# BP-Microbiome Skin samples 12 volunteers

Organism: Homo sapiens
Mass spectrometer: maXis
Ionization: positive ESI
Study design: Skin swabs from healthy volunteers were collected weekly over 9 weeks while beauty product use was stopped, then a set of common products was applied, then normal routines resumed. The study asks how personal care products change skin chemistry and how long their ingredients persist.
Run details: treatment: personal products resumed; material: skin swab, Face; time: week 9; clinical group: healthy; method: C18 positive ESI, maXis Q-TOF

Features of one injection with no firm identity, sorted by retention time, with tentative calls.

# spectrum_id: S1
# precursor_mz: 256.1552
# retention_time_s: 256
105.032; 30
106.038; 5
117.090; 15 C6H13O2+
118.098; 6
119.101; 6
123.045; 6
149.061; 10
160.919; 6
163.075; 100 C10H11O2+
164.085; 19
181.163; 6
201.171; 8
237.904; 6
239.130; 48
$$$$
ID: Tentative composition C13H22NO4+. This scan alone may not settle the call.

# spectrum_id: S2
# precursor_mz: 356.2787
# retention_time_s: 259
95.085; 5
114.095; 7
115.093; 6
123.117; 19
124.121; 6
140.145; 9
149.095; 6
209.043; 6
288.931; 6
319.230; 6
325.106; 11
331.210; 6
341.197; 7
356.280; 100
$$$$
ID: Tentative composition C20H38NO4+.

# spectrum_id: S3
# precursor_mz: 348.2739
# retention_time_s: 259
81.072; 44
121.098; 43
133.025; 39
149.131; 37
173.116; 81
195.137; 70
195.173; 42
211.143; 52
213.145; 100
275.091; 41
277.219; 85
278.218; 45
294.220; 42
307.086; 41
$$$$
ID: Tentative composition C18H38NO5+. Much of the strong signal is not assigned to this ion.

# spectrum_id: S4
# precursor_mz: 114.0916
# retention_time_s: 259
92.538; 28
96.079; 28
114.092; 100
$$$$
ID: The ion is C6H12NO+. This scan alone may not settle the call.

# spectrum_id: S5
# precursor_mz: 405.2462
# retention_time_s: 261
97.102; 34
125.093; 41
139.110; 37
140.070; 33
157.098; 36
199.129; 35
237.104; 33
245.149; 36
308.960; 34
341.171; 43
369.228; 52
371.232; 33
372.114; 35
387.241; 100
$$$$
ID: Tentative composition C21H35F2O5+. This scan alone may not settle the call. Much of the strong signal is not assigned to this ion.

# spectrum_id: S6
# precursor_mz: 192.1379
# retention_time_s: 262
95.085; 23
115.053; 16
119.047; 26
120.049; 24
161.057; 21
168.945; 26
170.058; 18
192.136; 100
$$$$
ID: The ion is C12H18NO+. This scan alone may not settle the call.

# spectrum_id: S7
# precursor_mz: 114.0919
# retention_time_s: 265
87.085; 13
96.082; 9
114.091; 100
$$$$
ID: The ion is C6H12NO+. This scan alone may not settle the call.

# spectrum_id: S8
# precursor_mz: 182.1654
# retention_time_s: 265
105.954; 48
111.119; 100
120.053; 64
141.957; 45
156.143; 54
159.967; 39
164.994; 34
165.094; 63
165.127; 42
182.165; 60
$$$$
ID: Tentative composition C10H20N3+. This scan alone may not settle the call. Much of the strong signal is not assigned to this ion.

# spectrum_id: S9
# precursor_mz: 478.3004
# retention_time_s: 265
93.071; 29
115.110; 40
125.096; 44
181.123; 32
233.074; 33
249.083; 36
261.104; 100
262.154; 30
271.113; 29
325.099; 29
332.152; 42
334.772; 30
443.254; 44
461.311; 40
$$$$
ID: Tentative composition C23H44NO9+. The call may need more than this one scan.

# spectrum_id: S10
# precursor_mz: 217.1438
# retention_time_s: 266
97.100; 11
107.087; 13 C8H11+
107.113; 5
125.095; 21 C8H13O+
126.099; 6
135.080; 27 C9H11O+
143.112; 5
153.089; 16
171.103; 7 C9H15O3+
171.139; 12 C10H19O2+
183.103; 5 C10H15O3+
189.111; 12 C9H17O4+
199.134; 11 C11H19O3+
217.144; 100 C11H21O4+ (precursor)
$$$$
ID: Likely formula C11H20O4 ([M+H]+, ion C11H21O4+).
Possible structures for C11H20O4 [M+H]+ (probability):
  azelaic acid monoethyl ester, CCOC(=O)CCCCCCCC(=O)O, p=0.45
  something else, p=0.55

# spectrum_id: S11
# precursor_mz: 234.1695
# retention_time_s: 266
93.067; 9
97.102; 15 C7H13+
107.082; 11
125.095; 20 C8H13O+
126.106; 10
135.079; 8
135.115; 8 C10H15+
153.090; 18 C9H13O2+
155.067; 8
171.104; 7
173.117; 10 C9H17O3+
189.116; 9
199.133; 54 C11H19O3+
217.144; 100 C11H21O4+
$$$$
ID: [M+NH4]+ of C11H20O4; best candidate, uncertain: azelaic acid monoethyl ester, CCOC(=O)CCCCCCCC(=O)O.
Possible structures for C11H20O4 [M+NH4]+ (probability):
  azelaic acid monoethyl ester, CCOC(=O)CCCCCCCC(=O)O, p=0.59
  something else, p=0.41

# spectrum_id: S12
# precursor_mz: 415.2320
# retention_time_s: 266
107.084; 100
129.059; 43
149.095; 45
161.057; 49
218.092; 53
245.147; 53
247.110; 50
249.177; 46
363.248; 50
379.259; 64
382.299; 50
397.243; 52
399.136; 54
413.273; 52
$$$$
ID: No formula scored well. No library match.

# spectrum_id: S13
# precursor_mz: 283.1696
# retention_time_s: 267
107.049; 100 C7H7O+
107.091; 12
108.051; 8
123.082; 9 C8H11O+
133.039; 8
133.064; 17 C9H9O+
134.068; 8
147.077; 12
147.102; 9
157.066; 8
189.130; 15
191.187; 9
240.922; 8
283.169; 77 C19H23O2+ (precursor)
$$$$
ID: Likely formula C19H22O2 ([M+H]+, ion C19H23O2+).

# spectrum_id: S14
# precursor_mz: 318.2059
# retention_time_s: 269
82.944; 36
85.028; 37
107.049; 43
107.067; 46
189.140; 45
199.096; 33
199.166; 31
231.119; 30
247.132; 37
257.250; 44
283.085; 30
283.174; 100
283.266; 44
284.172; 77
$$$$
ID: Tentative composition C19H28NO3+. This scan alone may not settle the call. Much of the strong signal is not assigned to this ion.

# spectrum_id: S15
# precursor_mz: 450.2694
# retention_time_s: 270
95.049; 10 C6H7O+
125.098; 18
171.102; 17 C9H15O3+
189.115; 14
199.135; 9
213.112; 10 C11H17O4+
227.129; 54 C12H19O4+
228.143; 18
245.139; 52 C12H21O5+
397.220; 17 C21H33O7+
415.234; 100 C21H35O8+
416.233; 36
417.240; 14
448.271; 13
$$$$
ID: Tentative composition C21H40NO9+.

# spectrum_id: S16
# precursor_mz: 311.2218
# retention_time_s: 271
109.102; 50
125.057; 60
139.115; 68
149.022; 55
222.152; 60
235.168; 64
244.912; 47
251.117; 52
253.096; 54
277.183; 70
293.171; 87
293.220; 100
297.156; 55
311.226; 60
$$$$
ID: Small ions: 109.102 C8H13+. No formula scored well. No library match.

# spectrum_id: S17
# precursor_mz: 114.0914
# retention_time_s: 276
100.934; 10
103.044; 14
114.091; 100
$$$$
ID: Tentative composition C6H12NO+. This scan alone may not settle the call.

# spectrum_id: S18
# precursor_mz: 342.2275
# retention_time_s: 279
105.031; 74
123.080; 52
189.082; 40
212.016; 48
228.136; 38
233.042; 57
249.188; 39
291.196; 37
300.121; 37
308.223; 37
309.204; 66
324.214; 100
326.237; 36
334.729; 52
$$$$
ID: Tentative composition C18H32NO5+. Much of the strong signal is not assigned to this ion.

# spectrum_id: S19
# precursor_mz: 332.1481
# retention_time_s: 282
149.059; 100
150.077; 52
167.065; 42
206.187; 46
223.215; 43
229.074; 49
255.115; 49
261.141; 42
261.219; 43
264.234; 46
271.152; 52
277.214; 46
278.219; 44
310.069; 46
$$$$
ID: Tentative composition C18H22NO5+. This scan alone may not settle the call. Much of the strong signal is not assigned to this ion.

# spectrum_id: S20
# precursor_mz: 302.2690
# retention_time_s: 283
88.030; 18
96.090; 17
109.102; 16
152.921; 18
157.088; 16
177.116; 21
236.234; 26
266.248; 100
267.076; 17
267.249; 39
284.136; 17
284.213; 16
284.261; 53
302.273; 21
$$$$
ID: Tentative composition C17H36NO3+. Much of the strong signal is not assigned to this ion.

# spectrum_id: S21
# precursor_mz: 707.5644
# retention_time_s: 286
240.233; 22 C15H30NO+
264.218; 10 C13H30NO4+
323.092; 14
336.685; 10
359.081; 12
365.279; 100
365.357; 12
366.280; 24
392.861; 11
405.157; 10
587.172; 11
625.112; 12
659.357; 10
707.569; 33 C38H76N4NaO6+ (precursor)
$$$$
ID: The ion is C38H76N4NaO6+. This scan alone may not settle the call.

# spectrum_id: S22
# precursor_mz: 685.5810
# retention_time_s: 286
167.072; 11 C9H11O3+
227.129; 11
240.233; 100 C15H30NO+
241.235; 21
302.098; 12
323.117; 11
343.294; 40 C19H39N2O3+
344.298; 14
345.105; 11
365.278; 16
394.246; 13
417.175; 14
426.997; 11
685.581; 35 C38H77N4O6+ (precursor)
$$$$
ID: [2M+H]+ of C19H38N2O3; probably Lauramidopropyl betaine, CCCCCCCCCCCC(=O)NCCC[N+](C)(C)CC(=O)[O-] or a near isomer. This ion alone may not settle the call.

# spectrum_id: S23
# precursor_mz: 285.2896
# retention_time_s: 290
101.080; 7
111.129; 6
133.085; 6
183.176; 6 C12H23O+
188.140; 6
225.111; 6
240.232; 59 C15H30NO+
241.235; 13
242.247; 5 C15H32NO+
243.093; 5
251.130; 5
269.251; 5
275.072; 5
285.289; 100 C17H37N2O+ (precursor)
$$$$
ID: Likely formula C17H36N2O ([M+H]+, ion C17H37N2O+). This scan alone may not settle the call.
Possible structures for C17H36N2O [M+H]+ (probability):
  N-[3-(Dimethylamino)propyl]dodecanamide, CCCCCCCCCCCC(=O)NCCCN(C)C, p=0.15
  something else, p=0.85

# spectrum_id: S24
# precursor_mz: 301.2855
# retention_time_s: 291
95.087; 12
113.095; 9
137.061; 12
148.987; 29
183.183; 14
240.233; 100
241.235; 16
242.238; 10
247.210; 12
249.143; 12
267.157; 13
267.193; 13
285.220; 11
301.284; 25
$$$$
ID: Likely formula C17H36N2O2 ([M+H]+, ion C17H37N2O2+).

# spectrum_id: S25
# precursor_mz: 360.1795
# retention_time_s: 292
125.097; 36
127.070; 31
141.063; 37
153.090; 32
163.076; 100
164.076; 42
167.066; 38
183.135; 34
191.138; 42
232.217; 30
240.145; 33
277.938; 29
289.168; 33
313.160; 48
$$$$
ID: Small ions: 125.097 C8H13O+. No formula scored well. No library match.

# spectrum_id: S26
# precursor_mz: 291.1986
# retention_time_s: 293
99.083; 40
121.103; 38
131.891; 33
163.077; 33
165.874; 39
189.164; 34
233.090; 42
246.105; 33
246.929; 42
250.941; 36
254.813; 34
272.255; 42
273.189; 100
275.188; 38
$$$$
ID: Mass differences fit H2O to 273.189. No formula scored well. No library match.

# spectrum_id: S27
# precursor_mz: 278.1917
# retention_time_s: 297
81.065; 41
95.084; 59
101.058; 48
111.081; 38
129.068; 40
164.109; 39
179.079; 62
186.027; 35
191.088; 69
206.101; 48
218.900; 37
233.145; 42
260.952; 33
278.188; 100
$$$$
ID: Tentative composition C20H24N+. This scan alone may not settle the call. Much of the strong signal is not assigned to this ion.

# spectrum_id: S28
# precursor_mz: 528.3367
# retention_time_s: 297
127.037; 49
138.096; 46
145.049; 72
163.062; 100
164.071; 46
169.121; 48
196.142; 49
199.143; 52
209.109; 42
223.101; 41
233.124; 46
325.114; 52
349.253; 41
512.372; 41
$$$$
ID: Tentative composition C24H50NO11+. This scan alone may not settle the call. Much of the strong signal is not assigned to this ion.

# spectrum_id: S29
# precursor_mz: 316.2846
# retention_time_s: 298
105.033; 7
127.095; 7
149.059; 8
150.070; 8
214.216; 9 C13H28NO+
248.241; 12
250.254; 28 C17H32N+
251.257; 10
278.243; 17
280.263; 100 C18H34NO+
280.320; 7
281.268; 14
298.275; 31 C18H36NO2+
316.288; 11 C18H38NO3+ (precursor)
$$$$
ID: Tentative composition C18H38NO3+.
